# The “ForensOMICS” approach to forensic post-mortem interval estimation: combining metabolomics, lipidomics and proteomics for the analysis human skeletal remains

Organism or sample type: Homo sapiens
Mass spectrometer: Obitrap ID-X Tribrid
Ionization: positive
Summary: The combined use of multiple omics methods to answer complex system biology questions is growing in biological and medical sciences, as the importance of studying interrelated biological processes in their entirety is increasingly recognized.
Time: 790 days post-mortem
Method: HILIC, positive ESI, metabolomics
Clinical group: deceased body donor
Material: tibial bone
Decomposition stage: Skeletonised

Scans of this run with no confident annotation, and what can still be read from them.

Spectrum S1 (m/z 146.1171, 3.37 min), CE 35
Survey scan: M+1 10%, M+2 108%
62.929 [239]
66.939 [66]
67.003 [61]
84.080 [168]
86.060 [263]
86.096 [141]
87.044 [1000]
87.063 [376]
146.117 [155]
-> Tentative composition C7H16NO2+. Estimated probability 0.89.
Peak formulas, by exact mass: 84.080 C5H10N+ (loss of C2H6O2); 86.060 C4H8NO+ (loss of C3H8O); 86.096 C5H12N+ (loss of C2H4O2); 87.044 C4H7O2+ (loss of C3H9N); 146.117 C7H16NO2+ precursor

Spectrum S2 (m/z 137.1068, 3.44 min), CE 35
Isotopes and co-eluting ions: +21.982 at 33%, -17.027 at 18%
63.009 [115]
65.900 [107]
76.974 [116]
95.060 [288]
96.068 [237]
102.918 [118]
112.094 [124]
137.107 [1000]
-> Likely formula C8H12N2 ([M+H]+, ion C8H13N2+). Estimated probability 0.76.
Peak formulas, by exact mass: 63.009 C4HN+•; 95.060 C5H7N2+ (loss of C3H6); 137.107 C8H13N2+ precursor
Possible structures for C8H12N2 [M+H]+ (probability): 2-(cyclopropylmethyl)-1-methylimidazole, Cn1ccnc1CC1CC1, p=11%; something else, p=89%

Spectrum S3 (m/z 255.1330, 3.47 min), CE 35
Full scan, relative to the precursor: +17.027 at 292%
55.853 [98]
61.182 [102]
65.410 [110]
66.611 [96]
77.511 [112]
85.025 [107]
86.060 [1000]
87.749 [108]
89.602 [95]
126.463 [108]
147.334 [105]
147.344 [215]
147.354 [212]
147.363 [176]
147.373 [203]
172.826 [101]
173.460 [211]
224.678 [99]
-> Tentative composition C12H19N2O4+. Much of the strong signal is not assigned to this ion.

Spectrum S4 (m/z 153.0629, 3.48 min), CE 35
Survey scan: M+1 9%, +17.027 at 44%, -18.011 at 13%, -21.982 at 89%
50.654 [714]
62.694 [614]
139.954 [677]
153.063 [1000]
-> Ion formula C5H10N2NaO2+; adduct and structure open. Another ion of the same compound would help confirm this. Much of the strong signal is not assigned to this ion.

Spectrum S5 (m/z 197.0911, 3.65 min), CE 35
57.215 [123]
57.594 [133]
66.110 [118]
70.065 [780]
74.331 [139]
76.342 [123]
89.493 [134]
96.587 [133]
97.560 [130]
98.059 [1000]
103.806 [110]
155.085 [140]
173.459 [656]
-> Likely formula C9H12N2O3 ([M+H]+, ion C9H13N2O3+). Much of the strong signal is not assigned to this ion. The spectrum may be mixed.

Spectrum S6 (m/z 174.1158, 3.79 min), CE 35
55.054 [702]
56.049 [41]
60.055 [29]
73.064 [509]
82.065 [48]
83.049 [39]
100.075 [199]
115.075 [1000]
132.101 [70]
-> Unknown. The spectrum may be mixed.

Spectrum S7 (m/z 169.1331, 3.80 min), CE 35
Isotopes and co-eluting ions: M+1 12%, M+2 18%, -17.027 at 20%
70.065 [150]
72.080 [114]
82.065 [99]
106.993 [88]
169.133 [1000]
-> Likely formula C9H16N2O ([M+H]+, ion C9H17N2O+). Likely class: Carboxylic acids and derivatives. Estimated probability 0.79.
Peak formulas, by exact mass: 70.065 C4H8N+ (loss of C5H9NO); 72.080 C4H10N+ (loss of C5H7NO); 82.065 C5H8N+ (loss of C4H9NO); 169.133 C9H17N2O+ precursor

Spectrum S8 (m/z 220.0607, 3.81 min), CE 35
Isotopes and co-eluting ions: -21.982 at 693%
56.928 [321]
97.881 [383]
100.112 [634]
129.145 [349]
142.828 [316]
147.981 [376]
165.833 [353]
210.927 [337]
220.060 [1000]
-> Tentative composition C6H15NNaO4S+. Another ion of the same compound would help confirm this.

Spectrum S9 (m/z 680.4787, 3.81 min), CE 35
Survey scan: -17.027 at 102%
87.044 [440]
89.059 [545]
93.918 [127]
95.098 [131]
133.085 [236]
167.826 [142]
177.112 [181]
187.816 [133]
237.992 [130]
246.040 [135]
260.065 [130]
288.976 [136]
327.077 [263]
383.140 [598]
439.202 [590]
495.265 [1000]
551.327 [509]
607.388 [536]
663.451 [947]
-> Likely formula C42H63O4P ([M+NH4]+, ion C42H67NO4P+).

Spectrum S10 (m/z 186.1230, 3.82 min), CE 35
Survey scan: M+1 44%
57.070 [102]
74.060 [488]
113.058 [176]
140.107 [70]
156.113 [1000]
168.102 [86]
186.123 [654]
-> Neutral losses: CH2O to 156.113.

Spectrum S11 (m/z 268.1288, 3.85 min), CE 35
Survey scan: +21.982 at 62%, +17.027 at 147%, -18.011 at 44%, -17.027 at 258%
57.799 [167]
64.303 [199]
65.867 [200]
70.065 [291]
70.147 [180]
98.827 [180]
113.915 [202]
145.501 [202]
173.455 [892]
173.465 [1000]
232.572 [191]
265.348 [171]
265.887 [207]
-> Ion formula C12H18N3O4+; adduct and structure open. A better scan would help confirm this. Much of the strong signal is not assigned to this ion.

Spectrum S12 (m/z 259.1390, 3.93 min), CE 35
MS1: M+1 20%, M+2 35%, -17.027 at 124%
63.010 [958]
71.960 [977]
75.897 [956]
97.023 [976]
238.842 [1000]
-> Ion formula C10H19N4O4+; adduct and structure open. Another ion of the same compound would help confirm this. Much of the strong signal is not assigned to this ion.

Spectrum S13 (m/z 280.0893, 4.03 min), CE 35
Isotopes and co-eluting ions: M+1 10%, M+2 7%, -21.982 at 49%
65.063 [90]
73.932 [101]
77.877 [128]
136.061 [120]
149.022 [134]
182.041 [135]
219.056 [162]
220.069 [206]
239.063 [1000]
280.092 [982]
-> Ranked ion formulas (unconfirmed): C10H15N3NaO5+, score 0.16.

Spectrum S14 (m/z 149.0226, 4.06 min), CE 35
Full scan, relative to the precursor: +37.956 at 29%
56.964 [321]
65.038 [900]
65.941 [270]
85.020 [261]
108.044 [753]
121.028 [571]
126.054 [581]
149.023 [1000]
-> Ion formula C8H5O3+; adduct and structure open.

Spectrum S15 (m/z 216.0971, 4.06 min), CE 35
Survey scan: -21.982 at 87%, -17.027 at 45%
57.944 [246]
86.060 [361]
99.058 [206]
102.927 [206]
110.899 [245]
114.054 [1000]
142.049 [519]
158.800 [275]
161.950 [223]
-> Tentative composition C8H14N3O4+. Likely class: Carboxylic acids and derivatives. Estimated probability 0.84.
Peak formulas, by exact mass: 86.060 C4H8NO+; 114.054 C5H8NO2+; 142.049 C6H8NO3+ (loss of C2H6N2O)
Possible structures for C8H13N3O4 [M+H]+ (probability): NC(=O)CNC(=O)CN1CCC(O)C1=O, p=20%; NC(=O)CNC(=O)CN1CC(O)CC1=O, p=8%; something else, p=72%

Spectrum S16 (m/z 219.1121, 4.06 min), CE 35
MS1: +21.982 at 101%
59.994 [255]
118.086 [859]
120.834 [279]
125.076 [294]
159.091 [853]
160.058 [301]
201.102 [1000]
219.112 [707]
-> Likely formula C12H14N2O2 ([M+H]+, ion C12H15N2O2+).

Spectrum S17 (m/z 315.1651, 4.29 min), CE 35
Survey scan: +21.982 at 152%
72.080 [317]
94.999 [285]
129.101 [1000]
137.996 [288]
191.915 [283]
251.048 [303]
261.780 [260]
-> Tentative composition C13H23N4O5+. Another ion of the same compound would help confirm this. Estimated probability 0.52.
Peak formulas, by exact mass: 72.080 C4H10N+; 94.999 C4HNO2+•; 129.101 C6H13N2O+

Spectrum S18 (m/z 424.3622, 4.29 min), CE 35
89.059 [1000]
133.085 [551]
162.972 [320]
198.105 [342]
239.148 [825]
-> Tentatively Laureth-5, CCCCCCCCCCCCOCCOCCOCCOCCOCCO or a related isomer (C22H46O6, [M+NH4]+). Likely class: Organooxygen compounds. Estimated probability 0.68.
Peak formulas, by exact mass: 239.148 C10H23O6+
Possible structures for C22H46O6 [M+NH4]+ (probability): Laureth-5, CCCCCCCCCCCCOCCOCCOCCOCCOCCO, p=68%; something else, p=32%

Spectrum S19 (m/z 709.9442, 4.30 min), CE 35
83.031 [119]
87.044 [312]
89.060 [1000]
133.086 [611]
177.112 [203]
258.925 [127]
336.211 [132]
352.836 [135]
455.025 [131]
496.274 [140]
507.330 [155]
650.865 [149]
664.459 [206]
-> Not annotated. The spectrum may be mixed.

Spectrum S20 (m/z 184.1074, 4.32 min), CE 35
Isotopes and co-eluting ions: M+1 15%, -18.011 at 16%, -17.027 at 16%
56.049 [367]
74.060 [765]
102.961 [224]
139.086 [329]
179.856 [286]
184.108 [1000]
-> Likely formula C8H13N3O2 ([M+H]+, ion C8H14N3O2+). Estimated probability 0.72.
Peak formulas, by exact mass: 56.049 C3H6N+; 74.060 C3H8NO+; 139.086 C7H11N2O+ (loss of CH3NO); 184.108 C8H14N3O2+ precursor
Possible structures for C8H13N3O2 [M+H]+ (probability): 2-amino-2-(3-cyclopropyl-1,2,4-oxadiazol-5-yl)propan-1-ol, CC(N)(CO)c1nc(C2CC2)no1, p=11%; something else, p=89%

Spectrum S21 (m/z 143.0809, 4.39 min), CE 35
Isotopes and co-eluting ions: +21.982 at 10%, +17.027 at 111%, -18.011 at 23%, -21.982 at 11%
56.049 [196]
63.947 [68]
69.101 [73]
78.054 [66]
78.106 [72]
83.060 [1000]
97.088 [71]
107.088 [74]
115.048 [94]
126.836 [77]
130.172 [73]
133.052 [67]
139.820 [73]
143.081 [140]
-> Likely formula C6H10N2O2 ([M+H]+, ion C6H11N2O2+). Likely class: Carboxylic acids and derivatives. Estimated probability 0.72.
Peak formulas, by exact mass: 56.049 C3H6N+ (loss of C3H5NO2); 78.054 C2H8NO2+ (loss of C4H3N); 83.060 C4H7N2+ (loss of C2H4O2); 143.081 C6H11N2O2+ precursor

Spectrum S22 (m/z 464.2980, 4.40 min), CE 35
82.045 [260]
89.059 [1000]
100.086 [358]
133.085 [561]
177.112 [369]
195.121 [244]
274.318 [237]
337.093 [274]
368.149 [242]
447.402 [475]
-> Tentative composition C26H42NO6+. A better scan would help confirm this. The spectrum may be mixed.
